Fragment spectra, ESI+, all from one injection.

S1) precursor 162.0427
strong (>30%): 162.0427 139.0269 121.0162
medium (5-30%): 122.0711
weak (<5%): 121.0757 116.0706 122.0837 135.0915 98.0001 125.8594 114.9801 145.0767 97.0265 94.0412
Unknown. tR 5.4 min.

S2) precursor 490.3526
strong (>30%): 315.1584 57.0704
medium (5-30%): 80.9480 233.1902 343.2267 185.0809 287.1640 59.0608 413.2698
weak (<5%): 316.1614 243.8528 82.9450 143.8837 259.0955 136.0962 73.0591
Peaks explained: 413.2698 C26H37O4+, 343.2267 C22H31O3+, 287.1640 C18H23O3+, 233.1902 C16H25O+, 185.0809 C9H13O4+, 57.0704 C4H9+. Ion formula probably C29H48NO5+. Some main peaks are unassigned, so the spectrum may be mixed. tR 5.3 min.

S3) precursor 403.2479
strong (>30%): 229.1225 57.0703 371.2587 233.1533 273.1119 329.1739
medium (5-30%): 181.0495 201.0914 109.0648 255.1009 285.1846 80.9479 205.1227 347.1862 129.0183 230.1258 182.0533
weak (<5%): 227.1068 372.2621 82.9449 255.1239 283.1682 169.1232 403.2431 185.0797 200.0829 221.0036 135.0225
Ion formula probably C24H35O5+. tR 5.3 min.

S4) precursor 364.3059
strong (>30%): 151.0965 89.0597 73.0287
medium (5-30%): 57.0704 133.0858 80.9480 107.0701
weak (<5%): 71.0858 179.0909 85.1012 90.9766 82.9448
Likely 2-[2-(2-dodecoxyethoxy)ethoxy]ethyl formate, CCCCCCCCCCCCOCCOCCOCCOC=O or a close isomer (C19H38O5, [M+NH4]+). Class: Carboxylic acids and derivatives. tR 5.4 min.
Candidates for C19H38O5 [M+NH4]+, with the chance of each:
- 2-[2-(2-dodecoxyethoxy)ethoxy]ethyl formate, CCCCCCCCCCCCOCCOCCOCCOC=O: 0.71
- other: 0.29

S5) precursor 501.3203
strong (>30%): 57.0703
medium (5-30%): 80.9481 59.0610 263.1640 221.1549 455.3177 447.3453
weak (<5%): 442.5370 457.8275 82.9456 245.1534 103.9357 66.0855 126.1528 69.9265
Ion formula probably C30H45O6+. tR 5.3 min.

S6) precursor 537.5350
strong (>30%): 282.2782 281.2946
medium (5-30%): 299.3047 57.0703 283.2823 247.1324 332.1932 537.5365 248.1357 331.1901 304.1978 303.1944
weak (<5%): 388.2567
Fragments: 299.3047 C18H39N2O+, 282.2782 C18H36NO+, 281.2946 C18H37N2+, 57.0703 C4H9+. [M+H]+ of C34H68N2O2; a weak lead is N-[2-(hexadecanoylamino)ethyl]hexadecanamide, CCCCCCCCCCCCCCCC(=O)NCCNC(=O)CCCCCCCCCCCCCCC or something close to it. Class: Fatty Acyls. tR 5.3 min.
Candidates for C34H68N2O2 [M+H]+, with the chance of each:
- N-[2-(hexadecanoylamino)ethyl]hexadecanamide, CCCCCCCCCCCCCCCC(=O)NCCNC(=O)CCCCCCCCCCCCCCC: 0.65
- other: 0.35

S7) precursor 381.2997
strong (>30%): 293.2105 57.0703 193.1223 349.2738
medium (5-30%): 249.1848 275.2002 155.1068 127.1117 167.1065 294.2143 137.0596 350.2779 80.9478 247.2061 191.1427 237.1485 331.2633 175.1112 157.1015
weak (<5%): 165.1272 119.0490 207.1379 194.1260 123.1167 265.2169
C23H41O4+; most likely C23H40O4 as [M+H]+. No structure assigned. tR 5.4 min.

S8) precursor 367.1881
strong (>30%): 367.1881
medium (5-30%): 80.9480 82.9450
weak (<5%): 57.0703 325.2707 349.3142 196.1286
Ion formula probably C21H28NaO4+. A better scan would help confirm this. tR 5.4 min.

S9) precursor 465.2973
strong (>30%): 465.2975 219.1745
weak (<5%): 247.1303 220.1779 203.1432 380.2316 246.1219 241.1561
Ion formula probably C28H42NaO4+. tR 5.4 min.

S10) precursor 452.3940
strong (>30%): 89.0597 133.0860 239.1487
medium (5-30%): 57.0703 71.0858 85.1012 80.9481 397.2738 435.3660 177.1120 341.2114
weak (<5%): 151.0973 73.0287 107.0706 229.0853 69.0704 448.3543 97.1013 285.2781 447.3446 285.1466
[M+NH4]+ of C24H50O6; a weak lead is CCCCCCCCCCCCCCOCCOCCOCCOCCOCCO or something close to it. Class: Organooxygen compounds. tR 5.4 min.
Candidates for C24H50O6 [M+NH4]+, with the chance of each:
- CCCCCCCCCCCCCCOCCOCCOCCOCCOCCO: 0.54
- other: 0.46

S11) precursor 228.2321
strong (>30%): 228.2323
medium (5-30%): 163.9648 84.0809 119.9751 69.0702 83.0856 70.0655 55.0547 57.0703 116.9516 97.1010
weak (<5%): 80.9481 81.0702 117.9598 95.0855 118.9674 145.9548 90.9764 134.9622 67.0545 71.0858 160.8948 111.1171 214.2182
C14H30NO+; most likely C14H29NO as [M+H]+. No structure assigned. tR 5.4 min.

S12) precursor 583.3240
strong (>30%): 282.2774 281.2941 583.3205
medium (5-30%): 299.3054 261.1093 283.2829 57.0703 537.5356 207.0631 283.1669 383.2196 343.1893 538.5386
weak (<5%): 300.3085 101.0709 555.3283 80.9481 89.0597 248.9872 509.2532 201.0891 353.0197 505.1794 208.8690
The ion is C32H48NaO8+. Another ion of the same compound would help confirm this. Some main peaks are unassigned, so the spectrum may be mixed. tR 5.3 min.

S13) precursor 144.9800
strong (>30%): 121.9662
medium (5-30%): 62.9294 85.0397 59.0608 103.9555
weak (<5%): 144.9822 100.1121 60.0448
Reads as inorganic or metal-containing ion. A better scan would help confirm this. tR 5.4 min.

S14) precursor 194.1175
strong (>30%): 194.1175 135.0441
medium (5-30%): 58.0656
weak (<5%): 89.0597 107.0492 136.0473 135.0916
C11H16NO2+; most likely C11H16NO2 as [M]+. No structure assigned. tR 5.3 min.
Candidates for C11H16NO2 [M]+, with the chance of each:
- (4-carboxyphenyl)methyl-trimethylazanium, C[N+](C)(C)Cc1ccc(C(=O)O)cc1: 0.57
- (3-carboxyphenyl)methyl-trimethylazanium, C[N+](C)(C)Cc1cccc(C(=O)O)c1: 0.06
- other: 0.37

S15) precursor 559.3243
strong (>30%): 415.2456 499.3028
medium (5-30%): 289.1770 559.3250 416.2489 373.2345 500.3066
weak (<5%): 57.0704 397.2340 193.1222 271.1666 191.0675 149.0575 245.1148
C30H48NaO8+; most likely C30H48O8 as [M+Na]+. No structure assigned. tR 5.5 min.

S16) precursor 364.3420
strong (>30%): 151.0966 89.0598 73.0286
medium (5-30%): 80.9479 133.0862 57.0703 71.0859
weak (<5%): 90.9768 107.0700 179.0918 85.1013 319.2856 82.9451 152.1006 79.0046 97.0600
Main product ions: 151.0966 C6H15O4+, 73.0286 C3H5O2+. Likely 2-[2-(2-tetradecoxyethoxy)ethoxy]ethanol, CCCCCCCCCCCCCCOCCOCCOCCO or a close isomer (C20H42O4, [M+NH4]+). Class: Organooxygen compounds. tR 5.4 min.
Candidates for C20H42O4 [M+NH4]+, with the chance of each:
- 2-[2-(2-tetradecoxyethoxy)ethoxy]ethanol, CCCCCCCCCCCCCCOCCOCCOCCO: 0.70
- other: 0.30

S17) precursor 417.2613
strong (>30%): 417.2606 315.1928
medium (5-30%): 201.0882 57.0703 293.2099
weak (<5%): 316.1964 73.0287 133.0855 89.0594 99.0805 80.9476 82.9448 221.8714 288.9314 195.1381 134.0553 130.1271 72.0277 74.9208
Assigned ions: 315.1928 C18H28NaO3+, 201.0882 C11H14NaO2+. Ion formula probably C23H38NaO5+. tR 5.3 min.

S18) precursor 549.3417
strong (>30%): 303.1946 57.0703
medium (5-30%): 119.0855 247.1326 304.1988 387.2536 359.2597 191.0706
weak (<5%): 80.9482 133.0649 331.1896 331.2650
C31H49O8+; most likely C31H48O8 as [M+H]+. No structure assigned. Another ion of the same compound would help confirm this. tR 5.4 min.

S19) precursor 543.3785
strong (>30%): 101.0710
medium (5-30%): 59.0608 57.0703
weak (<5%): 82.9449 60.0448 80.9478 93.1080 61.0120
The ion is C28H57NaO6P+. Another ion of the same compound would help confirm this. Some main peaks are unassigned, so the spectrum may be mixed. tR 5.5 min.

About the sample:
Source given for the study: environmental samples
Mass spectrometer: Q Exactive
Study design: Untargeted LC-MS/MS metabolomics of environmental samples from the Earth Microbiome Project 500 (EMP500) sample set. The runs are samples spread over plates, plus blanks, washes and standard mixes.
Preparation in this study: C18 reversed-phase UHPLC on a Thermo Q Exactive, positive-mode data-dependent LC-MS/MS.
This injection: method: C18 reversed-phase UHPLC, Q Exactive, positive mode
Project: EMP 500 Metabolomics
MassIVE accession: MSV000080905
